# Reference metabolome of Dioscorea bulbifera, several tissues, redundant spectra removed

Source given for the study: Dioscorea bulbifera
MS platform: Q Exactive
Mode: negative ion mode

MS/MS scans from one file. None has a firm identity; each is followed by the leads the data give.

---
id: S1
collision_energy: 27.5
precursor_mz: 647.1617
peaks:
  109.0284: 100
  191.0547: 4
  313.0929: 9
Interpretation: Formula candidates: C31H27N4O12- (score 0.10, explains 88%).

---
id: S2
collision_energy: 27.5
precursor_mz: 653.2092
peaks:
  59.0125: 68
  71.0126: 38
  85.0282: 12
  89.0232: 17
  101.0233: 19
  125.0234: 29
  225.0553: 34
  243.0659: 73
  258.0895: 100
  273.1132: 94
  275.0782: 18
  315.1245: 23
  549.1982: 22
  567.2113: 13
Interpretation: Best ion formula, uncertain: C30H37O16-.
Peaks: 125.0234 = C6H5O3-; 225.0553 = C14H9O3-; 243.0659 = C14H11O4-; 258.0895 = C15H14O4-•; 273.1132 = C16H17O4-; 275.0782 = C11H15O8-; 315.1245 = C18H19O5-; 549.1982 = C27H33O12-

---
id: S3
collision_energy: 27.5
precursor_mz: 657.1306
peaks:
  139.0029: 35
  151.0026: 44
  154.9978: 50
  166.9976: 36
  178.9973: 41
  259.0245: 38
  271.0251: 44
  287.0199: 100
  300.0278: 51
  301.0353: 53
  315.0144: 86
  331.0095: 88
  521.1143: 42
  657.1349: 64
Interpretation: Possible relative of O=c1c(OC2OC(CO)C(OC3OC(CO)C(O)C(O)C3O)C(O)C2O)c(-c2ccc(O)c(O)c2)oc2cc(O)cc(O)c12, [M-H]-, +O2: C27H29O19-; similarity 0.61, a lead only. Formula candidates: C21H30N4O18P- (score 0.09, explains 100%).

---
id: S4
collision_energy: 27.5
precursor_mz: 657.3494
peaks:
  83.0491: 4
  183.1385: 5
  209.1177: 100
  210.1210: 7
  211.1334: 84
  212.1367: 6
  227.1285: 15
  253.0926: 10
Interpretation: Ion C33H53O13-, likely [M-H]- of C33H54O13; structure open.
Peaks: 183.1385 = C11H19O2-; 209.1177 = C12H17O3-; 211.1334 = C12H19O3-; 227.1285 = C12H19O4-; 253.0926 = C9H17O8-

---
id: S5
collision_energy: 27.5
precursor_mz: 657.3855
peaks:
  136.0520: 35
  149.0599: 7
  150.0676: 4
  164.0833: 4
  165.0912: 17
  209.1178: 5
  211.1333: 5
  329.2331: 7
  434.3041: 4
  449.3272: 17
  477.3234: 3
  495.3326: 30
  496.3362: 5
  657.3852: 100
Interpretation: Ion C34H57O12-, likely [M-H]- of C34H58O12; structure open.
Peaks: 136.0520 = C8H8O2-•; 149.0599 = C9H9O2-; 150.0676 = C9H10O2-•; 164.0833 = C10H12O2-•; 165.0912 = C10H13O2-; 209.1178 = C12H17O3-; 211.1333 = C12H19O3-; 329.2331 = C18H33O5-; 434.3041 = C26H42O5-•; 449.3272 = C27H45O5-; 477.3234 = C28H45O6-; 495.3326 = C28H47O7-; 657.3852 = precursor

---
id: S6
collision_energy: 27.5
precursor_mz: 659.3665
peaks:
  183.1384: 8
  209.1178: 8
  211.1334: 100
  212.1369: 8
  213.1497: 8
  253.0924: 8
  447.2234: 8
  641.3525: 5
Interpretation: Ion C33H55O13-, likely [M-H]- of C33H56O13; structure open.
Peaks: 183.1384 = C11H19O2-; 209.1178 = C12H17O3-; 211.1334 = C12H19O3-; 213.1497 = C12H21O3-; 253.0924 = C9H17O8-; 447.2234 = C21H35O10-; 641.3525 = C33H53O12- (loss of H2O)

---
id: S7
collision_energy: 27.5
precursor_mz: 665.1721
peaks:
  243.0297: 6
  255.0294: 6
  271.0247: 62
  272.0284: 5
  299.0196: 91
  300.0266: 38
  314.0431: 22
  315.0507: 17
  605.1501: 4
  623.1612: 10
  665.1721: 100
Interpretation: [M-H]- of C30H34O17; a weak lead is COc1cc(-c2oc3cc(O)cc(O)c3c(=O)c2OC2OC(COC3OC(C)C(O)C(O)C3O)C(O)C(O)C2OC(C)=O)ccc1O or something close to it. Likely class: Flavonoids.
Ranked candidates for C30H34O17 [M-H]-: 13% COc1cc(-c2oc3cc(O)cc(O)c3c(=O)c2OC2OC(COC3OC(C)C(O)C(O)C3O)C(O)C(O)C2OC(C)=O)ccc1O; 87% other
Peaks: 243.0297 = C13H7O5-; 300.0266 = C15H8O7-•; 314.0431 = C16H10O7-•; 315.0507 = C16H11O7-; 605.1501 = C28H29O15- (loss of C2H4O2); 623.1612 = C28H31O16- (loss of C2H2O); 665.1721 = precursor

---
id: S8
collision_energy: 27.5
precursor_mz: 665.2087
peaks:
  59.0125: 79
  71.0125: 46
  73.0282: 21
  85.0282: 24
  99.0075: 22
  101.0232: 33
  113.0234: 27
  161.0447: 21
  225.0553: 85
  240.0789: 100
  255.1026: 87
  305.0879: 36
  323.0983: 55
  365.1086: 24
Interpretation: Best ion formula, uncertain: C31H37O16-.
Peaks: 113.0234 = C5H5O3-; 161.0447 = C6H9O5-; 225.0553 = C14H9O3-; 240.0789 = C15H12O3-•; 255.1026 = C16H15O3-; 305.0879 = C12H17O9-; 323.0983 = C12H19O10-; 365.1086 = C14H21O11-

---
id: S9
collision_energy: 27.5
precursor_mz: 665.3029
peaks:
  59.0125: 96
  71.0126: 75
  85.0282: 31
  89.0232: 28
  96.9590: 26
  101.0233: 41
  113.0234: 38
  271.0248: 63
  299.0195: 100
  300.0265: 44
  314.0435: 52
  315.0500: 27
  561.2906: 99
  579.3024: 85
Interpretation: Ion C30H49O16-, likely [M-H]- of C30H50O16; structure open.
Peaks: 113.0234 = C5H5O3-; 300.0265 = C15H8O7-•; 314.0435 = C16H10O7-•; 315.0500 = C16H11O7-; 561.2906 = C27H45O12-; 579.3024 = C27H47O13- (loss of C3H2O3)

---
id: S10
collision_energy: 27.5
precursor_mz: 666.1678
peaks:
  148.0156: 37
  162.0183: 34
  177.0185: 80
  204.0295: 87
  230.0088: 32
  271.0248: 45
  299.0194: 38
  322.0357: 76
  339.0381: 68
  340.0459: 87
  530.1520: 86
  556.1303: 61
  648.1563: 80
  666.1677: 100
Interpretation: Neutral losses: H2O to 648.1563.

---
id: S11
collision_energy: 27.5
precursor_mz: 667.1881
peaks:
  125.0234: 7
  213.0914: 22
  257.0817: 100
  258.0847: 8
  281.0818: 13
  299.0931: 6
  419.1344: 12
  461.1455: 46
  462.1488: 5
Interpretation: Ion C30H35O17-, likely [M-H]- of C30H36O17; structure open.
Peaks: 125.0234 = C6H5O3-; 213.0914 = C14H13O2-; 257.0817 = C15H13O4-; 281.0818 = C17H13O4-; 299.0931 = C17H15O5-; 419.1344 = C21H23O9-; 461.1455 = C23H25O10-

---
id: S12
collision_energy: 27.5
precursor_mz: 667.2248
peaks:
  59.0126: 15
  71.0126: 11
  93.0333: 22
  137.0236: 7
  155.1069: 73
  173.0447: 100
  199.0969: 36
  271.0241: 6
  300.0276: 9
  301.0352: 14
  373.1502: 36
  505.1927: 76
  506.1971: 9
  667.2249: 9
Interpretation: Best ion formula, uncertain: C31H39O16-.
Peaks: 137.0236 = C7H5O3-; 155.1069 = C9H15O2-; 173.0447 = C7H9O5-; 199.0969 = C10H15O4-; 301.0352 = C15H9O7-; 373.1502 = C17H25O9-; 505.1927 = C22H33O13-; 667.2249 = precursor

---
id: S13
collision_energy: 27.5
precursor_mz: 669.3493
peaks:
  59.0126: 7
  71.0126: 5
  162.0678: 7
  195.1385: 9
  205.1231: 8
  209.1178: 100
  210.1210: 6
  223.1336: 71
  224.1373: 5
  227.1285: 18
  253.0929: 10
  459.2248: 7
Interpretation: Best ion formula, uncertain: C34H53O13-.
Peaks: 195.1385 = C12H19O2-; 205.1231 = C13H17O2-; 209.1178 = C12H17O3-; 223.1336 = C13H19O3-; 227.1285 = C12H19O4-; 253.0929 = C9H17O8-; 459.2248 = C22H35O10-

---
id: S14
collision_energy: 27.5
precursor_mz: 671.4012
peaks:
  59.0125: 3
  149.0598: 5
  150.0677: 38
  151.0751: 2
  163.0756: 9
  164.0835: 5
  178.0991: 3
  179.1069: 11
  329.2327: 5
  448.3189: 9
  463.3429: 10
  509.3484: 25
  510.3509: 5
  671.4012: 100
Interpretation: Ion C35H59O12-, likely [M-H]- of C35H60O12; structure open. Likely class: Prenol lipids.
Peaks: 149.0598 = C9H9O2-; 150.0677 = C9H10O2-•; 163.0756 = C10H11O2-; 164.0835 = C10H12O2-•; 179.1069 = C11H15O2-; 329.2327 = C18H33O5-; 448.3189 = C27H44O5-•; 463.3429 = C28H47O5-; 509.3484 = C29H49O7-; 671.4012 = precursor

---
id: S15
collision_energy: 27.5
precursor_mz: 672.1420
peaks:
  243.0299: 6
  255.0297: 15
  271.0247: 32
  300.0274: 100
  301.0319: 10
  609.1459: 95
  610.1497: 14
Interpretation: No confident match or formula.

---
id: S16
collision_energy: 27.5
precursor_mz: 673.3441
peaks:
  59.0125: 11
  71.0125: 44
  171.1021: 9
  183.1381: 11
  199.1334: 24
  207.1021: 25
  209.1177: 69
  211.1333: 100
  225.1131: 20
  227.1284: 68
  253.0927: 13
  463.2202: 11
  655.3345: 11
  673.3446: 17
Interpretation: A weak lead: MGDG 24:4;O4, C33H54O14, [M-H]-.
Peaks: 171.1021 = C9H15O3-; 183.1381 = C11H19O2-; 199.1334 = C11H19O3-; 207.1021 = C12H15O3-; 209.1177 = C12H17O3-; 211.1333 = C12H19O3-; 225.1131 = C12H17O4-; 227.1284 = C12H19O4-; 253.0927 = C9H17O8-; 463.2202 = C21H35O11-; 655.3345 = C33H51O13- (loss of H2O); 673.3446 = precursor

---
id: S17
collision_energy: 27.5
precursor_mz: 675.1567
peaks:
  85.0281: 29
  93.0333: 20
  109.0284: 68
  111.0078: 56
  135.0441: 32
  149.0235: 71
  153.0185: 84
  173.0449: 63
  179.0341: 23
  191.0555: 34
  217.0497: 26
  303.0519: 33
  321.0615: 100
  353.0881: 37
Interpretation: No confident match or formula.

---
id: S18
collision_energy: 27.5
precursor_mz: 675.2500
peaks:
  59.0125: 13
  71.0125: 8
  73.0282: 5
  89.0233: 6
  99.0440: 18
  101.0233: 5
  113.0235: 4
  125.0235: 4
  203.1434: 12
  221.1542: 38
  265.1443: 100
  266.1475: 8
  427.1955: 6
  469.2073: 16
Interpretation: Ion C30H43O17-, likely [M-H]- of C30H44O17; structure open.
Peaks: 113.0235 = C5H5O3-; 125.0235 = C6H5O3-; 203.1434 = C14H19O-; 221.1542 = C14H21O2-; 265.1443 = C15H21O4-; 427.1955 = C21H31O9-; 469.2073 = C23H33O10-

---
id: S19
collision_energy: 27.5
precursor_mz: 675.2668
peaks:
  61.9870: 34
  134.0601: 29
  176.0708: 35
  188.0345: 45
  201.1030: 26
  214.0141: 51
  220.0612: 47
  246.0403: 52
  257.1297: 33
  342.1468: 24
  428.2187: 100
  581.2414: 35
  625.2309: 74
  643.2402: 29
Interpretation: Formula candidates: C35H39N4O10- (score 0.23, explains 88%). Neutral losses: CH4O to 643.2402.

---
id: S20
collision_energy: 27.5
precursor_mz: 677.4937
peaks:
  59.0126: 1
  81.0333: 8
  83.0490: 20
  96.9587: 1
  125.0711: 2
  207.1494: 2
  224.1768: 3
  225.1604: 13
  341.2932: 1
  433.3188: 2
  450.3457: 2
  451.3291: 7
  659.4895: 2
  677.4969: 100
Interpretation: Best ion formula, uncertain: C36H65N6O6-.
Peaks: 81.0333 = C3H3N3-•; 125.0711 = C6H9N2O-; 207.1494 = C12H19N2O-; 224.1768 = C12H22N3O-; 225.1604 = C12H21N2O2-; 433.3188 = C24H41N4O3-; 450.3457 = C24H44N5O3-; 451.3291 = C24H43N4O4-; 677.4969 = precursor

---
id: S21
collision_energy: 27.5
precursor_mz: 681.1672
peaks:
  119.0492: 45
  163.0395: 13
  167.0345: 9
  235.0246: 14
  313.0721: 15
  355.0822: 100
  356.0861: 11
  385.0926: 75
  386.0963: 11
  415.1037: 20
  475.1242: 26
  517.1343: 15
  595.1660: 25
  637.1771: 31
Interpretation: Neutral losses: CO2 to 637.1771, C3H2O3 to 595.1660.

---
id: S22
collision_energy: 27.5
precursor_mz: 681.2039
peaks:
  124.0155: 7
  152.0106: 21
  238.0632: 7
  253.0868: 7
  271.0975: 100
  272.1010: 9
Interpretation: Best ion formula, uncertain: C31H37O17-.
Peaks: 152.0106 = C7H4O4-•; 253.0868 = C16H13O3-; 271.0975 = C16H15O4-

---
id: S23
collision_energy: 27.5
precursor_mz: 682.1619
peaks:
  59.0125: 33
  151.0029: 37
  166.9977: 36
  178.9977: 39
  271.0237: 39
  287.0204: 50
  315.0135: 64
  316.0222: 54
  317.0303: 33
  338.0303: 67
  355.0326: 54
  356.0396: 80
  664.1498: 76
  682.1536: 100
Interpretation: Neutral losses: H2O to 664.1498.

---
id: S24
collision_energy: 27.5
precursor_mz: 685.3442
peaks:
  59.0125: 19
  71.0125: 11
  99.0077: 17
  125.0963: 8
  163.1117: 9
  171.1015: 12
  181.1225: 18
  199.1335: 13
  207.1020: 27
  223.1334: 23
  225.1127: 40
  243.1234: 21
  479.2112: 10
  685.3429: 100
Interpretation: Best ion formula, uncertain: C34H53O14-.
Peaks: 99.0077 = C4H3O3-; 125.0963 = C8H13O-; 163.1117 = C11H15O-; 181.1225 = C11H17O2-; 199.1335 = C11H19O3-; 207.1020 = C12H15O3-; 223.1334 = C13H19O3-; 225.1127 = C12H17O4-; 243.1234 = C12H19O5-; 479.2112 = C21H35O12-; 685.3429 = precursor

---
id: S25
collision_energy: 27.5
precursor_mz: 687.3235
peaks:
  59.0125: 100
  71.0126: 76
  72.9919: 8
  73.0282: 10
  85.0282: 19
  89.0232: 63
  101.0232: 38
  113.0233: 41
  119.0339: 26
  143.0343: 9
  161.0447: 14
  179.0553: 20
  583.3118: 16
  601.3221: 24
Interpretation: Formula candidates: C34H47N4O11- (score 0.17, explains 94%). Neutral losses: C3H2O3 to 601.3221.

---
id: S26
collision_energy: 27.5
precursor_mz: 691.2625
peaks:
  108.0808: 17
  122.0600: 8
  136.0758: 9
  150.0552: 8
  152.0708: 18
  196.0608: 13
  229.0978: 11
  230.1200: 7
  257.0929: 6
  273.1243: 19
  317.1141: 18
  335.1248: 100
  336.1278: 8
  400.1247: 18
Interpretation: Best ion formula, uncertain: C35H39N4O11-.
Peaks: 136.0758 = C8H10NO-; 150.0552 = C8H8NO2-; 152.0708 = C8H10NO2-; 196.0608 = C9H10NO4-; 229.0978 = C13H13N2O2-; 257.0929 = C14H13N2O3-; 273.1243 = C15H17N2O3-; 317.1141 = C16H17N2O5-; 335.1248 = C16H19N2O6-; 400.1247 = C17H22NO10-

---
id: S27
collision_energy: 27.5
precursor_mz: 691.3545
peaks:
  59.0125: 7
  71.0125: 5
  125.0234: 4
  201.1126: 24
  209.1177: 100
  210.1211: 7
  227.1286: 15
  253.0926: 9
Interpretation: Best ion formula, uncertain: C33H55O15-.
Peaks: 125.0234 = C6H5O3-; 201.1126 = C10H17O4-; 209.1177 = C12H17O3-; 227.1286 = C12H19O4-; 253.0926 = C9H17O8-

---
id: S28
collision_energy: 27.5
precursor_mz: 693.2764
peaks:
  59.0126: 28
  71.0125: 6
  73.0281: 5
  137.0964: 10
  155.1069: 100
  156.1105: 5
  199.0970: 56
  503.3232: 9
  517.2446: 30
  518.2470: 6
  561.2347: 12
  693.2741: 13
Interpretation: Best ion formula, uncertain: C34H45O15-.
Ranked candidates: 21% Nomilin glucoside, CC(=O)OC1CC(=O)OC(C)(C)C2CC(=O)C3(C)C(CCC(C)(C(OC4OC(CO)C(O)C(O)C4O)c4ccoc4)C34OC4C(=O)O)C12C as [M-H]-; 6% COC(=O)C1(C)C(C2(C)C=CC(=O)C(C)(C)C2COC2OC(CO)C(O)C(O)C2O)CCC2(C)C(c3ccoc3)OC(=O)C3OC321 as [M+HCOO]-; 73% other
Peaks: 137.0964 = C9H13O-; 155.1069 = C9H15O2-; 199.0970 = C10H15O4-; 517.2446 = C28H37O9-; 561.2347 = C29H37O11-; 693.2741 = precursor

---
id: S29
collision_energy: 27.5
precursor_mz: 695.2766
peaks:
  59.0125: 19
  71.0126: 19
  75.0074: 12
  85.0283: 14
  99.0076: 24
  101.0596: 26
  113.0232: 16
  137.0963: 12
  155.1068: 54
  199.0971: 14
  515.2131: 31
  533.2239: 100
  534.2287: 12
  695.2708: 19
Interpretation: Neutral losses: C6H10O5 to 533.2239, C6H12O6 to 515.2131.
